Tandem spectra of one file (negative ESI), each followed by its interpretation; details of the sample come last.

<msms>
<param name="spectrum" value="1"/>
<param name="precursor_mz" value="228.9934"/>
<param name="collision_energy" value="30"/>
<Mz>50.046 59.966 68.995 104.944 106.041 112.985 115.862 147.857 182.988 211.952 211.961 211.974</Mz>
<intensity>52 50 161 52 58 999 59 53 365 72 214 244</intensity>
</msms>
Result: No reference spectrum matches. No confident formula. Precursor loses CH2O2 to 182.988. Retention time: 826 s.

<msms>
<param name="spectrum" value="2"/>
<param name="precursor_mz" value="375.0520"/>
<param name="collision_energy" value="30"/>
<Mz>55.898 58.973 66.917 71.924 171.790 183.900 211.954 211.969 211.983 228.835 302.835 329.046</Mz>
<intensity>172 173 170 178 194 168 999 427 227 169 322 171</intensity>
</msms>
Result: Likely inorganic or metal-containing ion. Estimated probability 0.65. Retention time: 826 s.

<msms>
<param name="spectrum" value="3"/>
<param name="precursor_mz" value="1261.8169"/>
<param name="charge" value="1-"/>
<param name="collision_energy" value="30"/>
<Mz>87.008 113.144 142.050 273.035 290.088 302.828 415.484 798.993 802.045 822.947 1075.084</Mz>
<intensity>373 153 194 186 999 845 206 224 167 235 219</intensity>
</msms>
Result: Likely GM3 d18:1/24:1, CCCCCCCCC=CCCCCCCCCCCCCCC(=O)NC(COC1OC(CO)C(OC2OC(CO)C(O)C(OC3(C(=O)O)CC(O)C(NC(C)=O)C(C(O)C(O)CO)O3)C2O)C(O)C1O)C(O)C=CCCCCCCCCCCCCC or a close isomer (C65H118N2O21, [M-H]-). Some main peaks are unassigned, so the spectrum may be mixed. Retention time: 827 s.

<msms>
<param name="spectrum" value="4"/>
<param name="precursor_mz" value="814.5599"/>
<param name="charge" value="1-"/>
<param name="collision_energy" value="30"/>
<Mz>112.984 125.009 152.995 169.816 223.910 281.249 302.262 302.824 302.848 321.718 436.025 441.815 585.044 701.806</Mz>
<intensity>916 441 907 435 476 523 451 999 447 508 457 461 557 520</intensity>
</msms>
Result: Tentative composition C44H81NO10P-. Some main peaks are unassigned, so the spectrum may be mixed. Retention time: 830 s.

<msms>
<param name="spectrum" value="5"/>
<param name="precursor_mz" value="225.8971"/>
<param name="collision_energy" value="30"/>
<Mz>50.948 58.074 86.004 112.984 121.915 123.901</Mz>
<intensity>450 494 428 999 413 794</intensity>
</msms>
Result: Likely inorganic or metal-containing ion. Estimated probability 0.65. Retention time: 831 s.

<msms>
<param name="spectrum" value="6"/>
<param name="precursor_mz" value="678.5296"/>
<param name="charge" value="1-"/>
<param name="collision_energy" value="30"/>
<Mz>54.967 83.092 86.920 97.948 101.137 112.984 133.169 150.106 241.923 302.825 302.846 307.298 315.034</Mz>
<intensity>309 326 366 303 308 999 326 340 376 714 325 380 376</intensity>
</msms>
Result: Tentative composition C38H71F3NO5-. This ion alone may not settle the call. Some main peaks are unassigned, so the spectrum may be mixed. Retention time: 832 s.

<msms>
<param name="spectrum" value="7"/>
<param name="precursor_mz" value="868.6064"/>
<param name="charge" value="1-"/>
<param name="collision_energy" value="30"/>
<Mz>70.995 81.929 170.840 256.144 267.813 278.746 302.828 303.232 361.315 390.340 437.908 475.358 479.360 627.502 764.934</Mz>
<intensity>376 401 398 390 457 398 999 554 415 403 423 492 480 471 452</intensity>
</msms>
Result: Tentative composition C48H87NO10P-. Some main peaks are unassigned, so the spectrum may be mixed. Retention time: 833 s.

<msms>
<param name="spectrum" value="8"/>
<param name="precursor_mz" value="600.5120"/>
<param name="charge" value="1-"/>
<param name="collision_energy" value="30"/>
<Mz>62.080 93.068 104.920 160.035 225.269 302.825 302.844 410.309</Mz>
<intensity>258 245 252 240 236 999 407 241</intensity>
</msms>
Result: Tentative composition C36H71ClNO3-. This ion alone may not settle the call. Some main peaks are unassigned, so the spectrum may be mixed. Retention time: 834 s.

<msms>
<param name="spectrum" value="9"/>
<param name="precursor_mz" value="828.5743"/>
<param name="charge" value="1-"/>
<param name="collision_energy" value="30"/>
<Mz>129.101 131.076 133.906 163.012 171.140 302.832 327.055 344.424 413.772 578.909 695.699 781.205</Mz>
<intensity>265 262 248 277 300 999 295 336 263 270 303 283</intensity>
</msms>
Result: Tentative composition C45H83NO10P-. A better scan would help confirm this. Some main peaks are unassigned, so the spectrum may be mixed. Retention time: 834 s.

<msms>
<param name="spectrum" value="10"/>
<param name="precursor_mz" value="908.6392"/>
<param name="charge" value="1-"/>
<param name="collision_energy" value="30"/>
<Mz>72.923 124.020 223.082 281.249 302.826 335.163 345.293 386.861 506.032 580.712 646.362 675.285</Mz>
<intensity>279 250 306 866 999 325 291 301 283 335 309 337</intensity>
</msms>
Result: Tentative composition C51H91NO10P-. A better scan would help confirm this. Some main peaks are unassigned, so the spectrum may be mixed. Retention time: 835 s.

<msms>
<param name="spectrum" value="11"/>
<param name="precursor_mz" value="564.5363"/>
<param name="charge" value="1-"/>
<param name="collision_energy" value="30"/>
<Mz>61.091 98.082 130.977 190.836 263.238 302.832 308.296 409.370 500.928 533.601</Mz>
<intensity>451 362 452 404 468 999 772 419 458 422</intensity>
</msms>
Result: C36H70NO3-; most likely C36H71NO3 as [M-H]-. No structure assigned. Some main peaks are unassigned, so the spectrum may be mixed. Retention time: 835 s.

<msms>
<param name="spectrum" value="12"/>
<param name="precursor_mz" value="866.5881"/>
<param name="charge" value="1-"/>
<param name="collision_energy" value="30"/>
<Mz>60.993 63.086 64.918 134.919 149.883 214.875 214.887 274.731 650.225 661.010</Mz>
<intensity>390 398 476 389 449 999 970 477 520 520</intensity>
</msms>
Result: Tentative composition C46H86NNaO10P-. This ion alone may not settle the call. Some main peaks are unassigned, so the spectrum may be mixed. Retention time: 835 s.

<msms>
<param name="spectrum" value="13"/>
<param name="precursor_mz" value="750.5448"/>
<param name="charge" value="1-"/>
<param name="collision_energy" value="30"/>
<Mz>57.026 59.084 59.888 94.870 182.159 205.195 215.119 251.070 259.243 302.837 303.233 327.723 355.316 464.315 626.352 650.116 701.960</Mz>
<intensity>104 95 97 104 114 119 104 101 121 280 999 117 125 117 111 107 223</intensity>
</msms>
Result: C43H77NO7P-; most likely C43H78NO7P as [M-H]-. No structure assigned. Retention time: 836 s.

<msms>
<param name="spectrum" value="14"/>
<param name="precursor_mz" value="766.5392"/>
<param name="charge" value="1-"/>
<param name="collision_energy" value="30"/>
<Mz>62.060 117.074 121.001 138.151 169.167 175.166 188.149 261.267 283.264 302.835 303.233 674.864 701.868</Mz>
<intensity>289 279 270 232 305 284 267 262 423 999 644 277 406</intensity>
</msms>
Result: Tentative composition C43H77NO8P-. Some main peaks are unassigned, so the spectrum may be mixed. Retention time: 837 s.

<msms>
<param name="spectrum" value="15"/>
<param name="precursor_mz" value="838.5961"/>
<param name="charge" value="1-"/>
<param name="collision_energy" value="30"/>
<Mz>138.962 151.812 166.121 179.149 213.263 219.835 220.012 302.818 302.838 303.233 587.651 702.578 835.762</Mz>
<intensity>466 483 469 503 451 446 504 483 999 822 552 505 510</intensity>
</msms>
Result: Tentative composition C47H85NO9P-. Some main peaks are unassigned, so the spectrum may be mixed. Retention time: 838 s.

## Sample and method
Acquired on: Thermo Q Exactive HF-X Orbitrap
Study design: Hep3B liver cells expressing wild type or I148M mutant PNPLA3 were grown with or without oleic acid to study effects on the cellular lipidome. The design crosses genotype with oleic acid supplementation, with three biological replicates and technical injections each.
This injection: run type: pooled QC; method: data-dependent MS2, negative mode; chromatography: Reversed phase; Thermo Accucore C30 (150 x 2.1mm,2.6um); material: Hep3B Cells
Title: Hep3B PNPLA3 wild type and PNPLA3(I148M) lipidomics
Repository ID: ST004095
